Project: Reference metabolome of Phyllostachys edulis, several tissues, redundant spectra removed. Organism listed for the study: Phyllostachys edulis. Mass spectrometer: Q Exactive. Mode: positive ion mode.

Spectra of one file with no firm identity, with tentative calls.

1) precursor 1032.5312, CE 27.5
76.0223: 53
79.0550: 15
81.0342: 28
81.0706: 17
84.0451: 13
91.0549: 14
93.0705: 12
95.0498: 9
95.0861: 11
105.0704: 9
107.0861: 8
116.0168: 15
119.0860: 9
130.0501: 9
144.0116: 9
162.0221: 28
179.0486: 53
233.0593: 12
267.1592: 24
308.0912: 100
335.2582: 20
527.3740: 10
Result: Small ions: 130.0501 C5H8NO3+, 119.0860 C9H11+, 107.0861 C8H11+, 105.0704 C8H9+, 95.0861 C7H11+, 95.0498 C6H7O+, 93.0705 C7H9+, 91.0549 C7H7+.

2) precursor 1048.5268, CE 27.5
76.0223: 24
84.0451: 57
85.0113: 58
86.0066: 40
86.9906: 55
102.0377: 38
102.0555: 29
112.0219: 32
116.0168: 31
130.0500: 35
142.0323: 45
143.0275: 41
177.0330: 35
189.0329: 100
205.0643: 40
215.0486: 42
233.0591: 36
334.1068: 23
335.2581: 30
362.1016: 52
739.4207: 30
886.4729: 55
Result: Neutral losses: C6H10O5 to 886.4729. Small ions: 130.0500 C5H8NO3+, 102.0555 C4H8NO2+.

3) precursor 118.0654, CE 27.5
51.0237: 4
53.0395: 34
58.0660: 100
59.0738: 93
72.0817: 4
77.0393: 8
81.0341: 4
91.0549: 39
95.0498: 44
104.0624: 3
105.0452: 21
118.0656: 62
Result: Composition C8H8N+; not identified further.

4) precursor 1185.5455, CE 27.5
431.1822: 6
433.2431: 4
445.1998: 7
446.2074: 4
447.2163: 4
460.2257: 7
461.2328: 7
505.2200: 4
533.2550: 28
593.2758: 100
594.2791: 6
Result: Tentative composition C70H73N8O10+. Much of the strong signal is not assigned to this ion.

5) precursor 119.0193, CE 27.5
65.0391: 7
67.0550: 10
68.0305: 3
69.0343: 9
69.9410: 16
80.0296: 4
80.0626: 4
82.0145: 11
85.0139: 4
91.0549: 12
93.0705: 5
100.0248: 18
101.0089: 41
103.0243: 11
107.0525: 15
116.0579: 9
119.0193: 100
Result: Reads as magnesium adduct ion (MgC2H7O4+). Estimated probability 0.60.

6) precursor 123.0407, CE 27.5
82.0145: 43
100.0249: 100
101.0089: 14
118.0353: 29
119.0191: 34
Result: Reads as magnesium adduct ion (MgC4H7N2O+). Estimated probability 0.82.

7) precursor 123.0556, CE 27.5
78.0346: 4 "C5H4N+ loss of CH3NO"
80.0502: 45 "C5H6N+ loss of HNCO"
82.0145: 6
96.0450: 11 "C5H6NO+ loss of HCN"
100.0249: 12
101.0088: 5
106.0292: 3 "C6H4NO+ loss of NH3"
118.0353: 4
119.0193: 11
123.0556: 100 "C6H7N2O+ (precursor)"
Result: [M+H]+ of C6H6N2O, probably Nicotinamide, NC(=O)c1cccnc1. Estimated probability 0.87.
Candidates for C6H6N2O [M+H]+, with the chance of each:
- 0.87 Nicotinamide, NC(=O)c1cccnc1
- 0.05 4H-pyridine-4-carboxamide, NC(=O)C1C=C=NC=C1
- 0.08 not listed

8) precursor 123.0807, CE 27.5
53.0395: 9 "C4H5+ loss of C4H6O"
55.0551: 8 "C4H7+ loss of C4H4O"
67.0551: 45 "C5H7+ loss of C3H4O"
79.0550: 24 "C6H7+ loss of C2H4O"
80.0502: 38
81.0706: 59 "C6H9+ loss of C2H2O"
82.0145: 11
93.0705: 9 "C7H9+ loss of CH2O"
95.0497: 38 "C6H7O+ loss of C2H4"
95.0861: 56 "C7H11+ loss of CO"
96.0450: 12
96.0813: 4
100.0249: 45
105.0455: 4
105.0704: 17 "C8H9+ loss of H2O"
106.0735: 4
107.0497: 11 "C7H7O+ loss of CH4"
108.0575: 68 "C7H8O+•"
118.0353: 23
119.0193: 7
121.0652: 12
123.0807: 100 "C8H11O+ (precursor)"
Result: C8H11O+; most likely C8H10O as [M+H]+. No structure assigned. Estimated probability 0.72.

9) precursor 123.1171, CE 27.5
53.0395: 8 "C4H5+ loss of C5H10"
55.0551: 6 "C4H7+ loss of C5H8"
57.0708: 5 "C4H9+ loss of C5H6"
67.0551: 25 "C5H7+ loss of C4H8"
79.0550: 21 "C6H7+ loss of C3H8"
80.0502: 34
81.0706: 100 "C6H9+ loss of C3H6"
82.0145: 10
93.0704: 4
95.0498: 32
95.0861: 19 "C7H11+ loss of C2H4"
96.0450: 13
96.0814: 3
100.0249: 41
105.0454: 3
106.0737: 4
108.0574: 4
108.0768: 6
118.0353: 20
119.0193: 15
123.1171: 19 "C9H15+ (precursor)"
Result: Tentative composition C9H15+. This spectrum alone may not be enough to confirm it. Estimated probability 0.84.

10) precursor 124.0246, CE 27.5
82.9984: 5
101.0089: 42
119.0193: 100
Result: Reads as magnesium adduct ion (MgC4H6NO2+). Estimated probability 0.91.

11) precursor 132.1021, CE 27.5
58.0661: 48 "C3H8N+ loss of C3H6O2"
59.0739: 31
86.0972: 2 "C5H12N+ loss of CH2O2"
132.1022: 100 "C6H14NO2+ (precursor)"
Result: Tentative composition C6H14NO2+. This spectrum alone may not be enough to confirm it. Estimated probability 0.84.
Candidates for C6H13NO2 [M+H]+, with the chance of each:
- 0.20 Alanine betaine, CC(C(=O)[O-])[N+](C)(C)C
- 0.80 not listed

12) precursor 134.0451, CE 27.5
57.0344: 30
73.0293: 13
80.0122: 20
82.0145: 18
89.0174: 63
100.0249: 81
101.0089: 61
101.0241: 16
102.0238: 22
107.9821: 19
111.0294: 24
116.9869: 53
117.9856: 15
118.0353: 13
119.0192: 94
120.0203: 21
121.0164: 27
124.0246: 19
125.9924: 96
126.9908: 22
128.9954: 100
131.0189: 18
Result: Unknown.

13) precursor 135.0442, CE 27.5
53.0395: 9 "C4H5+ loss of C4H2O2"
63.0237: 4 "C5H3+ loss of C3H4O2"
79.0550: 39 "C6H7+ loss of C2O2"
89.0393: 81 "C7H5+ loss of CH2O2"
91.0547: 10 "C7H7+ loss of CO2"
93.0703: 7
95.0498: 7
105.0452: 3
105.0704: 4
107.0496: 20 "C7H7O+ loss of CO"
107.0860: 11
117.0339: 29 "C8H5O+ loss of H2O"
135.0442: 100 "C8H7O2+ (precursor)"
Result: C8H7O2+; most likely C8H6O2 as [M+H]+. No structure assigned. Estimated probability 0.81.
Candidates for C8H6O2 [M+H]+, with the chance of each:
- 0.05 Phthalide, O=C1OCc2ccccc21
- 0.05 cycloocta-2,5,7-triene-1,4-dione, O=c1ccccc(=O)cc1
- 0.04 4H-1-benzofuran-2-one, O=C1C=C2CC=CC=C2O1
- 0.03 Phthalaldehyde, O=Cc1ccccc1C=O
- 0.83 not listed

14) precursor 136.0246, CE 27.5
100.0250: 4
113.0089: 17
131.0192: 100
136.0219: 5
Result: Reads as magnesium adduct ion (MgC5H6NO2+). Estimated probability 0.58.

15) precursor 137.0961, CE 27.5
53.0394: 9 "C4H5+ loss of C5H8O"
65.0393: 8 "C5H5+ loss of C4H8O"
66.0472: 13
67.0551: 41 "C5H7+ loss of C4H6O"
79.0549: 16 "C6H7+ loss of C3H6O"
81.0342: 21 "C5H5O+ loss of C4H8"
81.0706: 33 "C6H9+ loss of C3H4O"
91.0548: 35 "C7H7+ loss of C2H6O"
93.0704: 11 "C7H9+ loss of C2H4O"
94.0419: 78 "C6H6O+•"
95.0498: 10 "C6H7O+ loss of C3H6"
95.0861: 22 "C7H11+ loss of C2H2O"
107.0496: 20 "C7H7O+ loss of C2H6"
109.0652: 84 "C7H9O+ loss of C2H4"
109.1015: 31 "C8H13+ loss of CO"
119.0496: 4
119.0600: 5
119.0857: 9 "C9H11+ loss of H2O"
121.0651: 6 "C8H9O+ loss of CH4"
122.0365: 100
122.0728: 57 "C8H10O+•"
137.0961: 70 "C9H13O+ (precursor)"
Result: C9H13O+; most likely C9H12O as [M+H]+. No structure assigned. Estimated probability 0.95.
Candidates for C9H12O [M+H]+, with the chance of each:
- 0.40 Mesitol, Cc1cc(C)c(O)c(C)c1
- 0.20 2,4,4-trimethylcyclohexa-2,5-dien-1-one, CC1=CC(C)(C)C=CC1=O
- 0.06 2,3,6-Trimethylphenol, Cc1ccc(C)c(O)c1C
- 0.05 3,4,5-trimethylphenol, Cc1cc(O)cc(C)c1C
- 0.04 2,3,5-trimethylphenol, Cc1cc(C)c(C)c(O)c1
- 0.25 not listed

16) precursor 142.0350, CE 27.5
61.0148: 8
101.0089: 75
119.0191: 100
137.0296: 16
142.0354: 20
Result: Reads as magnesium adduct ion (MgC4H8NO3+). Estimated probability 0.95.

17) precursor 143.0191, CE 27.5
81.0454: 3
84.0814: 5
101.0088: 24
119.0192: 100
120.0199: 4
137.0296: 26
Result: Reads as magnesium adduct ion (MgC4H7O4+). Estimated probability 0.52.

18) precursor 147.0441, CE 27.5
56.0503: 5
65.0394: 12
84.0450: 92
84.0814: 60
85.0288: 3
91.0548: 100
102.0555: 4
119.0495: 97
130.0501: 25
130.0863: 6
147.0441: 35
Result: Neutral losses: CO to 119.0495. Small ions: 91.0548 C7H7+, 84.0450 C4H6NO+. Commonly read as 91.0548 (benzyl or tropylium), 84.0450 (glutamate or glutamine fragment), though other structures fit.

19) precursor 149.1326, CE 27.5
53.0394: 6 "C4H5+ loss of C7H12"
55.0186: 5
55.0550: 8 "C4H7+ loss of C7H10"
65.0395: 98 "C5H5+ loss of C6H12"
67.0551: 27 "C5H7+ loss of C6H10"
69.0707: 17 "C5H9+ loss of C6H8"
79.0550: 58 "C6H7+ loss of C5H10"
81.0706: 84 "C6H9+ loss of C5H8"
83.0862: 5 "C6H11+ loss of C5H6"
91.0549: 29 "C7H7+ loss of C4H10"
93.0342: 16
93.0705: 77 "C7H9+ loss of C4H8"
95.0497: 5
95.0861: 14 "C7H11+ loss of C4H6"
98.0366: 5
105.0704: 7 "C8H9+ loss of C3H8"
107.0860: 56 "C8H11+ loss of C3H6"
111.0445: 14
121.0287: 100
121.0399: 34
121.1015: 18 "C9H13+ loss of C2H4"
149.1326: 35 "C11H17+ (precursor)"
Result: Composition C11H17+; not identified further. Estimated probability 1.00.

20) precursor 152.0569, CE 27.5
55.0299: 1
57.0344: 1
65.0395: 1
70.9013: 1
92.0502: 5
93.0580: 1
101.0088: 1
109.0512: 2 "C4H5N4+ loss of HNCO"
110.0353: 15 "C4H4N3O+ loss of CH2N2"
110.0605: 5
110.9756: 1
115.0242: 1
119.0193: 1
122.0602: 1
125.0477: 1
128.0457: 4
134.0463: 1 "C5H4N5+ loss of H2O"
135.0303: 27 "C5H3N4O+ loss of NH3"
136.0146: 1
147.0142: 1
152.0569: 100 "C5H6N5O+ (precursor)"
Result: Tentative composition C5H6N5O+. This spectrum alone may not be enough to confirm it. Estimated probability 0.74.

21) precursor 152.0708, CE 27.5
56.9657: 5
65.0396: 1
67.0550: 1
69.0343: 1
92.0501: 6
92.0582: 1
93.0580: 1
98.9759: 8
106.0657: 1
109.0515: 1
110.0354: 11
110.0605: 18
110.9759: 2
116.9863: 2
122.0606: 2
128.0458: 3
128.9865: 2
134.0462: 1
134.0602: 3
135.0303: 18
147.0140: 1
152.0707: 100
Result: C8H10NO2+; most likely C8H9NO2 as [M+H]+. No structure assigned.

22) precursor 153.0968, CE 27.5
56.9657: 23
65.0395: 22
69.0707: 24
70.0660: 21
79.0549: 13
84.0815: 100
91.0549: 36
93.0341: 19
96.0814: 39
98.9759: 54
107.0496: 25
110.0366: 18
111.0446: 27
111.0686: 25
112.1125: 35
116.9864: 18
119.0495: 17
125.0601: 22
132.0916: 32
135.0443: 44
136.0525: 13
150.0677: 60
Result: No confident match or formula.
